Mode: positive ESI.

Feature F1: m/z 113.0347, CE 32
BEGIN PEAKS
(113.0347, 100) = C4H5N2O2+ (precursor)
(70.0289, 20) = C3H4NO+ loss of HNCO
(96.0081, 16) = C4H2NO2+ loss of NH3
(99.0035, 6)
(95.0116, 3)
(67.0542, 2)
(95.0243, 2) = C4H3N2O+ loss of H2O
(95.0856, 2)
(57.0339, 2) = C3H5O+ loss of CN2O
(80.9932, 2)
END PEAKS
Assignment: Tentatively Uracil, O=c1cc[nH]c(=O)[nH]1 (C4H4N2O2, [M+H]+). The spectrum may be mixed. It comes off at 9 s.
Possible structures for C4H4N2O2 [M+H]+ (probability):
- Uracil, O=c1cc[nH]c(=O)[nH]1 0.67
- other 0.33

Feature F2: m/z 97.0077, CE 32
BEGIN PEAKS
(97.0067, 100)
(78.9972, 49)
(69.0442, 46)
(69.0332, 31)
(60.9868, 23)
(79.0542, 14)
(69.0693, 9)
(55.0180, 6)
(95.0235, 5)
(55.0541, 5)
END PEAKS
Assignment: Precursor loses H2O to 78.9972, 2 H2O to 60.9868. The spectrum may be mixed. It comes off at 9 s.

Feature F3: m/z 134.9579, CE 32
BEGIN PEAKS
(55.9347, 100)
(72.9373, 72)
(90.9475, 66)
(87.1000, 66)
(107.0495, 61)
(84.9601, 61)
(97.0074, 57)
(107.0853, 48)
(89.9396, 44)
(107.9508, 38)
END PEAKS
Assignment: Likely inorganic or metal-containing ion. The spectrum may be mixed. It comes off at 9 s.

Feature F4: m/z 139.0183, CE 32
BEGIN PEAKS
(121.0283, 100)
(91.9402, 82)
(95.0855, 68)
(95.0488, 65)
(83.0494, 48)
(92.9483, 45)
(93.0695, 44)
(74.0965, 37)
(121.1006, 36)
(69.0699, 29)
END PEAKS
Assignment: Unknown. The spectrum may be mixed. It comes off at 9 s.

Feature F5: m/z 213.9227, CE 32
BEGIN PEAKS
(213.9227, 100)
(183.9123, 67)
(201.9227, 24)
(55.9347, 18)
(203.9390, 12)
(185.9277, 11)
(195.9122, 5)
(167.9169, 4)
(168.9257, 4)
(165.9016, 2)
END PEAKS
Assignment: Likely inorganic or metal-containing ion. It comes off at 10 s.

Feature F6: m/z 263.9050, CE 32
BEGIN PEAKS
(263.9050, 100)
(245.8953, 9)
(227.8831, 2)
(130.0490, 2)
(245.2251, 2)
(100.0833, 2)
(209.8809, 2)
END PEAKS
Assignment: Likely inorganic or metal-containing ion. It comes off at 10 s.

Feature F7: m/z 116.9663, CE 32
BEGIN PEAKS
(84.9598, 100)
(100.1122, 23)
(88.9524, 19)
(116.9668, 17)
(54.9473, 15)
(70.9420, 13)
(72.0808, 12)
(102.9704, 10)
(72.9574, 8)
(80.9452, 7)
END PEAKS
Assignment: Likely inorganic or metal-containing ion. The spectrum may be mixed. It comes off at 10 s.

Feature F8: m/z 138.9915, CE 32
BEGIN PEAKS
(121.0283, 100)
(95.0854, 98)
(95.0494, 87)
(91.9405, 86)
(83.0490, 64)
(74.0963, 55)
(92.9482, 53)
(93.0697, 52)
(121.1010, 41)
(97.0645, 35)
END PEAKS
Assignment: Unassigned. The spectrum may be mixed. It comes off at 10 s.

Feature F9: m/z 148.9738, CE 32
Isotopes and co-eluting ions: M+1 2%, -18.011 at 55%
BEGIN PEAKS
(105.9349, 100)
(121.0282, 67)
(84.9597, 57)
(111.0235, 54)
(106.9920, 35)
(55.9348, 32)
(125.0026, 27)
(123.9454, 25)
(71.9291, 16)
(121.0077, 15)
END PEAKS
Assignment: Unassigned. It comes off at 11 s.

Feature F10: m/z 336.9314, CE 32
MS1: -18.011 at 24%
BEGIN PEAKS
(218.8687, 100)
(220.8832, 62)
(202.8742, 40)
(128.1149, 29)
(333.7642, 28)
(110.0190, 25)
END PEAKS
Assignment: Likely inorganic or metal-containing ion. A better scan would help confirm this. It comes off at 12 s.

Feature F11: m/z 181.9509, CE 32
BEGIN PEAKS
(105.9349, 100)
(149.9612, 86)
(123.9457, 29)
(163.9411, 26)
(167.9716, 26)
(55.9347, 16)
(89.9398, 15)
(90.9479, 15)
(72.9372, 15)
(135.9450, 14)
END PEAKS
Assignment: Likely inorganic or metal-containing ion. The spectrum may be mixed. It comes off at 13 s.

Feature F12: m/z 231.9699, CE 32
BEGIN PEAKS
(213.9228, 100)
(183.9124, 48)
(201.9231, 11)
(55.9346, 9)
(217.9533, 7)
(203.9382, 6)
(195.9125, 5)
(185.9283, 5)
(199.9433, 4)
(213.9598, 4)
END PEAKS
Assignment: Likely inorganic or metal-containing ion. The spectrum may be mixed. It comes off at 13 s.

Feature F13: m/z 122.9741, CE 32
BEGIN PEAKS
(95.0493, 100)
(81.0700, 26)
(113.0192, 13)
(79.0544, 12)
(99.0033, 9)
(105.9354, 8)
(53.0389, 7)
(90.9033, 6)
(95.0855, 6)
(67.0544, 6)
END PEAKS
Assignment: Unknown. The spectrum may be mixed. It comes off at 13 s.

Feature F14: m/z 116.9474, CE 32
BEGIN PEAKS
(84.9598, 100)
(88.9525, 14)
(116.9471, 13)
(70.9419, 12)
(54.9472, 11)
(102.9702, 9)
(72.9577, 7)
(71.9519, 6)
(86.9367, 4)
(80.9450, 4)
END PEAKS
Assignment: Likely inorganic or metal-containing ion. The spectrum may be mixed. It comes off at 15 s.

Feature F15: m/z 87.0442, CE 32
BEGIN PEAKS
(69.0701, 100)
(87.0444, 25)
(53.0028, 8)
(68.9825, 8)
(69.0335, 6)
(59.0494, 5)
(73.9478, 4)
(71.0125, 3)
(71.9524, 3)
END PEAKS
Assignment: Ion formula C4H7O2+; adduct and structure open. May be an in-source fragment. Much of the strong signal is not assigned to this ion. The spectrum may be mixed. It comes off at 15 s.

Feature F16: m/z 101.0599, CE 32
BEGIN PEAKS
(59.0494, 100) = C3H7O+ loss of C2H2O
(55.0546, 93) = C4H7+ loss of CH2O2
(83.0857, 38)
(57.0702, 31) = C4H9+ loss of CO2
(101.0587, 23) = C5H9O2+ (precursor)
(58.0655, 22)
(83.0491, 19) = C5H7O+ loss of H2O
(85.0288, 15) = C4H5O2+ loss of CH4
(73.0395, 14)
(55.0182, 11) = C3H3O+ loss of C2H6O
END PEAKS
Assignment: Tentatively Acetylacetone, CC(=O)CC(C)=O (C5H8O2, [M+H]+). The spectrum may be mixed. It comes off at 17 s.
Possible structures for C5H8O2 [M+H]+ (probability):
- Acetylacetone, CC(=O)CC(C)=O 0.51
- Tiglic acid, CC=C(C)C(=O)O 0.04
- 4-pentenoic acid, C=CCCC(=O)O 0.03
- 3,3-Dimethylacrylic acid, CC(C)=CC(=O)O 0.03
- other 0.39

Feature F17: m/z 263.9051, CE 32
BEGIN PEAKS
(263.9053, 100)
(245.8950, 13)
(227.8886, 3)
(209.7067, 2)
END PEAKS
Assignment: Likely inorganic or metal-containing ion. A better scan would help confirm this. The spectrum may be mixed. It comes off at 18 s.

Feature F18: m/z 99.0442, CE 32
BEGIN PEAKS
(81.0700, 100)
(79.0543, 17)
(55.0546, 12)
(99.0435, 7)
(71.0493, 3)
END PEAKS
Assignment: Ion C5H7O2+, likely [M+H]+ of C5H6O2; structure open. Much of the strong signal is not assigned to this ion. The spectrum may be mixed. It comes off at 18 s.

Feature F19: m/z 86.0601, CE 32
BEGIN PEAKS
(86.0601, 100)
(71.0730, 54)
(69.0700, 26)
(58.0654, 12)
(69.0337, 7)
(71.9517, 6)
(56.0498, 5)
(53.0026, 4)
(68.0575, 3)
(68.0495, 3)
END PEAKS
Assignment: Best ion formula, uncertain: C4H8NO+. The spectrum may be mixed. It comes off at 20 s.

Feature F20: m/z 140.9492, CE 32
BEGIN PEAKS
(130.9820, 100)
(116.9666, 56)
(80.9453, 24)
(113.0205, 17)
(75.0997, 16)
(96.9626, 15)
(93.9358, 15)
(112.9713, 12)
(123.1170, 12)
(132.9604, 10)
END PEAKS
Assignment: Likely inorganic or metal-containing ion. The spectrum may be mixed. It comes off at 20 s.

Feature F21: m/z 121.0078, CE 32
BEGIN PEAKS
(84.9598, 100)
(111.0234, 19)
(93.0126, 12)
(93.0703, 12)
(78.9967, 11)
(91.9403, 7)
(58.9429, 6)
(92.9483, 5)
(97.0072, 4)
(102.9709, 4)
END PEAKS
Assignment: Likely calcium adduct ion: CaC4H5N2+. A better scan would help confirm this. The spectrum may be mixed. It comes off at 21 s.

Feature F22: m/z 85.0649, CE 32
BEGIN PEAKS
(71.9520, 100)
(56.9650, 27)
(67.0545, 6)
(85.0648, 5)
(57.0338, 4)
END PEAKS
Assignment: Best ion formula, uncertain: C5H9O+. This spectrum alone may not be enough to confirm it. The spectrum may be mixed. It comes off at 21 s.

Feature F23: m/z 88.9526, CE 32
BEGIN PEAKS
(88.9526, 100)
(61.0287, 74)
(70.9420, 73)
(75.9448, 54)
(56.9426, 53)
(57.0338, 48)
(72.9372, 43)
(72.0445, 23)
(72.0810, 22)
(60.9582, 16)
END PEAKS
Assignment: Likely inorganic or metal-containing ion. A better scan would help confirm this. The spectrum may be mixed. It comes off at 21 s.

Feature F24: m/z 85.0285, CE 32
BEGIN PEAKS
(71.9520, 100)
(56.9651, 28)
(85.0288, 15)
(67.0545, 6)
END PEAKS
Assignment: Ion formula C4H5O2+; adduct and structure open. Another ion of the same compound would help confirm this. The spectrum may be mixed. It comes off at 22 s.

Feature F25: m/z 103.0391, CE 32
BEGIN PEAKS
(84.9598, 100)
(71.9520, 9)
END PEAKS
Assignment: Ion C4H7O3+, likely [M+H]+ of C4H6O3; structure open. Much of the strong signal is not assigned to this ion. The spectrum may be mixed. It comes off at 23 s.

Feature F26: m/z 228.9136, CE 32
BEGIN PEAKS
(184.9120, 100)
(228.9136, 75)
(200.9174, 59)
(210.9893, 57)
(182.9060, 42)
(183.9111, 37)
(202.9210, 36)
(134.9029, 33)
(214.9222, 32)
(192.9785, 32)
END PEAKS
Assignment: Likely inorganic or metal-containing ion. The spectrum may be mixed. It comes off at 24 s.

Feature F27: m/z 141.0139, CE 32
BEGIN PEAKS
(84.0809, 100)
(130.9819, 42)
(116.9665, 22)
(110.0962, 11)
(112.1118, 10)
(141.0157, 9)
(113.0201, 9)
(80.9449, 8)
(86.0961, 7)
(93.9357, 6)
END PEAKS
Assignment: Likely inorganic or metal-containing ion. A better scan would help confirm this. The spectrum may be mixed. It comes off at 24 s.

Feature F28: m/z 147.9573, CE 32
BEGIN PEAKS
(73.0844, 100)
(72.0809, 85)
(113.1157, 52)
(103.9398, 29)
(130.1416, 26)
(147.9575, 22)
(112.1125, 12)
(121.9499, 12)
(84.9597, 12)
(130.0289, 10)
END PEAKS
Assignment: Likely inorganic or metal-containing ion. A better scan would help confirm this. The spectrum may be mixed. It comes off at 24 s.

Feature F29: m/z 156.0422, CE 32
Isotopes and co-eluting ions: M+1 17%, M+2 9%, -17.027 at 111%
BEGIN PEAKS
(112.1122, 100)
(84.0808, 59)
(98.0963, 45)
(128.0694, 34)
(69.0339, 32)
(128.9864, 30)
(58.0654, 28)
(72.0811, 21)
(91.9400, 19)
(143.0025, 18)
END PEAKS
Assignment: Best ion formula, uncertain: C5H11KNO2+. This spectrum alone may not be enough to confirm it. Much of the strong signal is not assigned to this ion. It comes off at 24 s.

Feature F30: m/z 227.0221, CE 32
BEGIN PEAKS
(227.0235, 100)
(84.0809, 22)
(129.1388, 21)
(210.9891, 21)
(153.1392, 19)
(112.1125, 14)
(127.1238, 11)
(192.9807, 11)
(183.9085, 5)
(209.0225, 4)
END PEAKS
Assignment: Likely inorganic or metal-containing ion. A better scan would help confirm this. It comes off at 25 s.

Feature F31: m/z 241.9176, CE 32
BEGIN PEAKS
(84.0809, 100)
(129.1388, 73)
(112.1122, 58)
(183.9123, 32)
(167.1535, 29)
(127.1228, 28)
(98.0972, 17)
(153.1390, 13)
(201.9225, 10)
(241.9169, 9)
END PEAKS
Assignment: Likely inorganic or metal-containing ion. A better scan would help confirm this. It comes off at 25 s.

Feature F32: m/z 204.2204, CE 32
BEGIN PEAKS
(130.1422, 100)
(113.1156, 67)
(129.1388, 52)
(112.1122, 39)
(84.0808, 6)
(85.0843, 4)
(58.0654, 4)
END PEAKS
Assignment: Low-mass fragments fit 129.1388 C7H17N2+. The spectrum may be mixed. It comes off at 27 s.

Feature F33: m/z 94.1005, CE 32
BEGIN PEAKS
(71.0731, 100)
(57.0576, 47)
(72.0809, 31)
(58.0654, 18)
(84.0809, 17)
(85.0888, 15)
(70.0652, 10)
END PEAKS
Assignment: Unassigned. The spectrum may be mixed. It comes off at 27 s.

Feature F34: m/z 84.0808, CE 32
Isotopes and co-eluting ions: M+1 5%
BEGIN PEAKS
(84.0808, 100) = C5H10N+ (precursor)
(71.0731, 19)
(71.9519, 16)
(57.0576, 15)
(70.0652, 11) = C4H8N+ loss of CH2
(56.0498, 10) = C3H6N+ loss of C2H4
(55.0546, 8) = C4H7+ loss of CH3N
(56.9650, 4)
(82.0650, 2)
(58.0654, 2) = C3H8N+ loss of C2H2
END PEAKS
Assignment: Ion formula C5H10N+; adduct and structure open. A better scan would help confirm this. It comes off at 28 s.
Possible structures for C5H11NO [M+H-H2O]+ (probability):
- N-Butylformamide, CCCCNC=O 0.08
- Pentanamide, CCCCC(N)=O 0.04
- N-Isobutylformamide, CC(C)CNC=O 0.03
- Diethylformamide, CCN(C=O)CC 0.03
- other 0.82

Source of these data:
Acquired on: Thermo Q Exactive HF-X Orbitrap
Sample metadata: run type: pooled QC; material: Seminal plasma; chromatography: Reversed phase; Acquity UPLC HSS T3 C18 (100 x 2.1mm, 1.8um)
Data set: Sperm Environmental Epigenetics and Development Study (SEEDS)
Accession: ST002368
